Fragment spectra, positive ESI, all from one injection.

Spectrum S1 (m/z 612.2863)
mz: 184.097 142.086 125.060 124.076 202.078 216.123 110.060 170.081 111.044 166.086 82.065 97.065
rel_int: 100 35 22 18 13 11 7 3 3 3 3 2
ann: [C9H14NO3+] [C7H12NO2+] [C7H9O2+] [C7H10NO+] - [C10H18NO4+] [C6H8NO+] - - - - -
Identity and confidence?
Tentative composition C26H46NO15+. A better scan would help confirm this. Confidence 0.76. Retention time: 4.1 min.

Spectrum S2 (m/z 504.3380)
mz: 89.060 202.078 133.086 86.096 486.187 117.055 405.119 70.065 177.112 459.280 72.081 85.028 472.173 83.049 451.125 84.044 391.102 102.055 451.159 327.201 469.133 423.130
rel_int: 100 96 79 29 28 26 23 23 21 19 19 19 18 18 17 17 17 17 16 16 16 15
ann: [C4H9O2+] - [C6H13O3+] - - [C5H9O3+] - - [C8H17O4+] [C20H43O11+] - [C4H5O2+] - [C5H7O+] - - - - - [C14H31O8+] - -
What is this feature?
Tentative composition C22H50NO11+. This spectrum alone may not be enough to confirm it. Confidence 0.77. Retention time: 3.7 min.

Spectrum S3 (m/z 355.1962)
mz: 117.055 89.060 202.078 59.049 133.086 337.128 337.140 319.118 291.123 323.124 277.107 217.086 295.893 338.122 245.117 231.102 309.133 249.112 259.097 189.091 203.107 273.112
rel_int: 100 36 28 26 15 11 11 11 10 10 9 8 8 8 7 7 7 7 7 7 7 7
ann: [C5H9O3+] [C4H9O2+] - [C3H7O+] [C6H13O3+] - - - - - - - - - - - - - - [C12H13O2+] - -
Best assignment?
[M+H]+ of C15H30O9; a weak lead is COC(=O)COCCOCCOCCOCCOCCOCCO or something close to it. Class: Carboxylic acids and derivatives. Confidence 0.50. Retention time: 3.7 min.
Candidates for C15H30O9 [M+H]+, with the chance of each: COC(=O)COCCOCCOCCOCCOCCOCCO 0.26; not listed 0.74

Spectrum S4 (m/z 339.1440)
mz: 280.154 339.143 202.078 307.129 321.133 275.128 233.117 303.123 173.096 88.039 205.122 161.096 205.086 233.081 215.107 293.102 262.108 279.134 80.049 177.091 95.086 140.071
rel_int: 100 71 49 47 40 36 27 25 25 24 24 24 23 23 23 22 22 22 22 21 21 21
ann: - [C17H23O7+ (precursor)] - - [C17H21O6+] [C16H19O4+] [C14H17O3+] [C17H19O5+] [C12H13O+] - [C13H17O2+] [C11H13O+] [C12H13O3+] [C13H13O4+] [C14H15O2+] [C15H17O6+] - - - [C11H13O2+] [C7H11+] -
Identity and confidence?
Likely formula C17H22O7 ([M+H]+, ion C17H23O7+). Confidence 0.88. Retention time: 4.1 min.

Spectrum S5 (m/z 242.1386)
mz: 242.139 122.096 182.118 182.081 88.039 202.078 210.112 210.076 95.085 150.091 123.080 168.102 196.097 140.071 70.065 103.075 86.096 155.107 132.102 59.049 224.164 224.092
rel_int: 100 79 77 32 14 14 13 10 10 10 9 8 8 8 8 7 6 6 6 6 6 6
ann: [C12H20NO4+ (precursor)] [C8H12N+] [C10H16NO2+] [C9H12NO3+] [C3H6NO2+] - [C11H16NO3+] - [C7H11+] [C9H12NO+] - [C9H14NO2+] [C10H14NO3+] [C7H10NO2+] [C4H8N+] [C5H11O2+] [C5H12N+] [C9H15O2+] [C6H14NO2+] [C3H7O+] - -
Which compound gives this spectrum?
Tentatively C=C(C)C1CNC(C(=O)OC)C1CC(=O)OC (C12H19NO4, [M+H]+). Class: Carboxylic acids and derivatives. Confidence 0.58. Retention time: 3.5 min.
Candidates for C12H19NO4 [M+H]+, with the chance of each: C=C(C)C1CNC(C(=O)OC)C1CC(=O)OC 0.58; not listed 0.42

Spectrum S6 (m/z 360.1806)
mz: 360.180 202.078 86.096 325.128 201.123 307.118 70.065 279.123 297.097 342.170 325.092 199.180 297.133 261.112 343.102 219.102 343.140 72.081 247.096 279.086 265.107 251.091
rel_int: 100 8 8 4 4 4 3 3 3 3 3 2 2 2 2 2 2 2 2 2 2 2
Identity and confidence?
Neutral losses: H2O to 342.170. Low-mass fragments fit 86.096 C5H12N+, 72.081 C4H10N+, 70.065 C4H8N+. Often a marker: 86.096 (leucine or isoleucine immonium), 70.065 (proline immonium); isomers are possible. No confident formula. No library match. Retention time: 3.6 min.

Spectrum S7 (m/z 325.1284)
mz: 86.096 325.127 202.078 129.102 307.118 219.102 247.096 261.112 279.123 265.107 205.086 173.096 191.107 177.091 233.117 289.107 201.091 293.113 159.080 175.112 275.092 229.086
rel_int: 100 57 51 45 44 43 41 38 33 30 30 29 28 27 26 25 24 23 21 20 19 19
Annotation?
Neutral losses: H2O to 307.118, CH2O2 to 279.123, C2H4O2 to 265.107, CH2O2 + H2O to 261.112. Low-mass fragments fit 129.102 C6H13N2O+, 86.096 C5H12N+. Often a marker: 86.096 (leucine or isoleucine immonium); isomers are possible. No confident formula. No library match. Retention time: 4.2 min.

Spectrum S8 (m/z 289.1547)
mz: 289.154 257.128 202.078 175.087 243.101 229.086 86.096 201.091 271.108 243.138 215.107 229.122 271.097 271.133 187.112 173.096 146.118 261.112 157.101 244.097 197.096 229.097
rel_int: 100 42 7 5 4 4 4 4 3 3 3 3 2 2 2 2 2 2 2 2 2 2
ann: [C16H21N2O3+ (precursor)] [C15H17N2O2+] - [C10H11N2O+] [C15H15O3+] [C14H13O3+] [C5H12N+] [C13H13O2+] - - [C14H15O2+] [C15H17O2+] - - [C13H15O+] [C12H13O+] [C7H16NO2+] - [C12H13+] [C14H14NO3+] [C14H13O+] [C13H13N2O2+]
What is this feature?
Likely formula C16H20N2O3 ([M+H]+, ion C16H21N2O3+). Confidence 0.76. Retention time: 4.1 min.
Candidates for C16H20N2O3 [M+H]+, with the chance of each: COC(=O)c1ccc(C)cc1C1=NC(C)(C(C)C)C(=O)N1 0.06; Imazamethabenz methyl (meta), COC(=O)c1cc(C)ccc1C1=NC(C)(C(C)C)C(=O)N1 0.04; not listed 0.90

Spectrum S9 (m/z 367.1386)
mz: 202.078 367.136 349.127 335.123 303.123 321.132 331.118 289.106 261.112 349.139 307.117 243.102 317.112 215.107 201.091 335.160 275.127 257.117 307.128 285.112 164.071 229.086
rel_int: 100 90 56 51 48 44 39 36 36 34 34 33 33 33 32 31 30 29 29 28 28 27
ann: - [C18H23O8+ (precursor)] [C18H21O7+] - [C17H19O5+] [C17H21O6+] [C18H19O6+] [C16H17O5+] [C15H17O4+] - [C16H19O6+] [C15H15O3+] - [C14H15O2+] [C13H13O2+] - [C16H19O4+] [C16H17O3+] - [C17H17O4+] - [C14H13O3+]
What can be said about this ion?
Likely formula C18H22O8 ([M+H]+, ion C18H23O8+). Confidence 0.89. Retention time: 4.0 min.

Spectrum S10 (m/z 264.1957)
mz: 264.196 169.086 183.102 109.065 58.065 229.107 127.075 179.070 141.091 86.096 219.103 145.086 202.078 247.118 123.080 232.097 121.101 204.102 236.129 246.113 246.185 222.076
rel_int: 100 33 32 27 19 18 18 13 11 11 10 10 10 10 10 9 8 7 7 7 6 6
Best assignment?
The ion is C16H26NO2+. Retention time: 3.7 min.

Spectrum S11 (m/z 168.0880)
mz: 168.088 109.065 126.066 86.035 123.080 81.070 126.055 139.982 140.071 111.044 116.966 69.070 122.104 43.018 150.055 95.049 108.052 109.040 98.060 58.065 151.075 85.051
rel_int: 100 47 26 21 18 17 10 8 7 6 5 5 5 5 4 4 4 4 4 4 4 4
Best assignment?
The ion is C6H10N5O+. May be an in-source fragment. Retention time: 4.0 min.

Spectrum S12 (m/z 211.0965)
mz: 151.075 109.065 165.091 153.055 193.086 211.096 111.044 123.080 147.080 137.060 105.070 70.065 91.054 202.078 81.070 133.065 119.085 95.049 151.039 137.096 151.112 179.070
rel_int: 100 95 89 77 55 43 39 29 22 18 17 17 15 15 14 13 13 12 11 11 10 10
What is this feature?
Neutral losses: H2O to 193.086, CH2O2 to 165.091, C2H4O2 to 151.075, CH2O2 + H2O to 147.080. Low-mass fragments fit 165.091 C10H13O2+, 153.055 C8H9O3+, 151.112 C10H15O+, 151.075 C9H11O2+, 137.096 C9H13O+, 137.060 C8H9O2+, 119.085 C9H11+, 111.044 C6H7O2+, 109.065 C7H9O+, 105.070 C8H9+, 95.049 C6H7O+, 91.054 C7H7+, 81.070 C6H9+, 70.065 C4H8N+. Often a marker: 91.054 (benzyl or tropylium), 70.065 (proline immonium); isomers are possible. No confident formula. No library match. Retention time: 3.6 min.

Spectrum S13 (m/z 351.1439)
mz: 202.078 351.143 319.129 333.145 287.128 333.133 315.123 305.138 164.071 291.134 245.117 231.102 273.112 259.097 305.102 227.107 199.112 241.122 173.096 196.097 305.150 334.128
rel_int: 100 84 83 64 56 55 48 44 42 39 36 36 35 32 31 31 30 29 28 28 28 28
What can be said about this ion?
Neutral losses: H2O to 333.133, 2 H2O to 315.123, CH2O2 to 305.138, CH2O2 + H2O to 287.128. No confident formula. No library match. Retention time: 3.9 min.

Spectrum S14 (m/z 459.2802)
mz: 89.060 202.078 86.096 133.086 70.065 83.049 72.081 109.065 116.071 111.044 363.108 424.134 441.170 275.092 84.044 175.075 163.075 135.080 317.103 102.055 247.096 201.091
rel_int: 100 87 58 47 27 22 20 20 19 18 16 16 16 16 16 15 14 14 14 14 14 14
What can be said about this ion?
Low-mass fragments fit 135.080 C9H11O+, 133.086 C6H13O3+, 116.071 C5H10NO2+, 111.044 C6H7O2+, 109.065 C7H9O+, 102.055 C4H8NO2+, 89.060 C4H9O2+, 86.096 C5H12N+, 84.044 C4H6NO+, 83.049 C5H7O+, 72.081 C4H10N+, 70.065 C4H8N+. Often a marker: 133.086 (polyethylene glycol unit), 89.060 (polyethylene glycol unit), 86.096 (leucine or isoleucine immonium); isomers are possible. No confident formula. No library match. Retention time: 3.7 min.

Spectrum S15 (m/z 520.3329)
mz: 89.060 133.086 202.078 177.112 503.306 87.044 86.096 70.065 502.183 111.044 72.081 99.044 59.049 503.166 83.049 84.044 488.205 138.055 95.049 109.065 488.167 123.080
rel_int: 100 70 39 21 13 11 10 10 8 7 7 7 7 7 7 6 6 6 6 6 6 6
ann: [C4H9O2+] [C6H13O3+] - [C8H17O4+] [C22H47O12+] [C4H7O2+] - - - [C6H7O2+] - [C5H7O2+] [C3H7O+] - [C5H7O+] - - - [C6H7O+] [C7H9O+] - -
What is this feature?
Tentative composition C22H50NO12+. Class: Organooxygen compounds. Confidence 0.87. Retention time: 3.9 min.

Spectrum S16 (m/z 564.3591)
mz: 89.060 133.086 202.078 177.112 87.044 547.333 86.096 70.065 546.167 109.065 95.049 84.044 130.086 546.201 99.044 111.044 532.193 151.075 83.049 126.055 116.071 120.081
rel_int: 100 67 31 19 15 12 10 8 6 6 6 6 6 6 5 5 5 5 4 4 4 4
ann: [C4H9O2+] [C6H13O3+] - [C8H17O4+] [C4H7O2+] [C24H51O13+] - - - [C7H9O+] [C6H7O+] - - - [C5H7O2+] [C6H7O2+] - [C9H11O2+] [C5H7O+] - - -
Which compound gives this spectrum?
Likely dodecaethylene glycol, OCCOCCOCCOCCOCCOCCOCCOCCOCCOCCOCCOCCO (C24H50O13, [M+NH4]+). Class: Organooxygen compounds. Confidence 0.83. Retention time: 4.0 min.
Candidates for C24H50O13 [M+NH4]+, with the chance of each: dodecaethylene glycol, OCCOCCOCCOCCOCCOCCOCCOCCOCCOCCOCCOCCO 0.83; not listed 0.17

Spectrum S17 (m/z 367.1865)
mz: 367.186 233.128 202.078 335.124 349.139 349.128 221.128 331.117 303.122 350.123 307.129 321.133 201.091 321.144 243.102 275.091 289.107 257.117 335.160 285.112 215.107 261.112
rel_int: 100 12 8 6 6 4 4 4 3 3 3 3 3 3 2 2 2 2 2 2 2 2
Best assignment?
Reads as calcium adduct ion (CaC12H31N4O6+). Confidence 0.62. Retention time: 3.4 min.

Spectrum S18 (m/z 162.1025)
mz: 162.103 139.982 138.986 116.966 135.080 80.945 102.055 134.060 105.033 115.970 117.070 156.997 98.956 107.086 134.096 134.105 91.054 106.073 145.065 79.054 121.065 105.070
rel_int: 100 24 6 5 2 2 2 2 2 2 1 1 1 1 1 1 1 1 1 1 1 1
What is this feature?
Low-mass fragments fit 135.080 C9H11O+, 134.096 C9H12N+, 117.070 C9H9+, 107.086 C8H11+. No confident formula. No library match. Retention time: 3.9 min.

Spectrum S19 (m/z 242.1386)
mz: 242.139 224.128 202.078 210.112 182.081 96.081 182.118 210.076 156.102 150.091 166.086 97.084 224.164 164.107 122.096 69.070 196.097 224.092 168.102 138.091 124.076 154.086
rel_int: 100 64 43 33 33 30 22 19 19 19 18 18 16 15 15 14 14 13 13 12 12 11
ann: [C12H20NO4+ (precursor)] [C12H18NO3+] - [C11H16NO3+] [C9H12NO3+] [C6H10N+] [C10H16NO2+] - [C8H14NO2+] [C9H12NO+] [C9H12NO2+] - - [C10H14NO+] [C8H12N+] [C5H9+] [C10H14NO3+] - [C9H14NO2+] [C8H12NO+] [C7H10NO+] [C8H12NO2+]
Which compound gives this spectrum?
Likely formula C12H19NO4 ([M+H]+, ion C12H20NO4+). Confidence 0.83. Retention time: 3.8 min.

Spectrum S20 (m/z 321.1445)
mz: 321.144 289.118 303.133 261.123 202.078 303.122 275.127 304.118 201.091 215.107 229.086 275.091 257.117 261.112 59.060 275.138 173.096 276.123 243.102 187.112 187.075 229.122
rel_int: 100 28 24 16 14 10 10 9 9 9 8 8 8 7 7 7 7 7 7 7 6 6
ann: [C16H21N2O5+ (precursor)] [C15H17N2O4+] [C16H19N2O4+] [C14H17N2O3+] - - - [C16H18NO5+] [C13H13O2+] [C14H15O2+] [C14H13O3+] [C15H15O5+] - [C15H17O4+] [C2H7N2+] [C15H19N2O3+] [C12H13O+] [C15H18NO4+] [C15H15O3+] [C13H15O+] [C12H11O2+] [C15H17O2+]
Annotation?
The ion is C16H21N2O5+. A better scan would help confirm this. Confidence 0.97. Retention time: 3.5 min.

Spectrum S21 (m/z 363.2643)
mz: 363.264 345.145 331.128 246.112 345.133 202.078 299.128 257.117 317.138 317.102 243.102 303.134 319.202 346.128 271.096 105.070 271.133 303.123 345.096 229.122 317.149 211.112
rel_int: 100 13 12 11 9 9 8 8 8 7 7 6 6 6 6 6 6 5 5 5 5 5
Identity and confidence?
Reads as calcium adduct ion (CaC15H39N4O3+). Confidence 0.66. Retention time: 3.7 min.

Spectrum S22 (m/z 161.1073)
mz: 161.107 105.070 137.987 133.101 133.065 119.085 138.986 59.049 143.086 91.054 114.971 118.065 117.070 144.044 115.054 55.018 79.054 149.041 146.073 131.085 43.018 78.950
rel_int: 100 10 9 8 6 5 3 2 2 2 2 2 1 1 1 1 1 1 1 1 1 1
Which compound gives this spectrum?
The ion is C10H13N2+. Retention time: 3.6 min.

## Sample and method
Mass spectrometer: Orbitrap Exploris 120
Preparation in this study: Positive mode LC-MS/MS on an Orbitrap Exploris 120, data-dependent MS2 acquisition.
Study design: Interlaboratory LC-MS comparison of marine dissolved organic matter and algal extracts. Samples include an algal extract, a marine DOM sample, and mixtures of the two at different ratios, measured in triplicate with blanks and QC.
Material: algal extract mixed with marine dissolved organic matter
Method: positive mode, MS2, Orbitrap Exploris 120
Project: DOM Interlab LCMS Study - Lab 19
MassIVE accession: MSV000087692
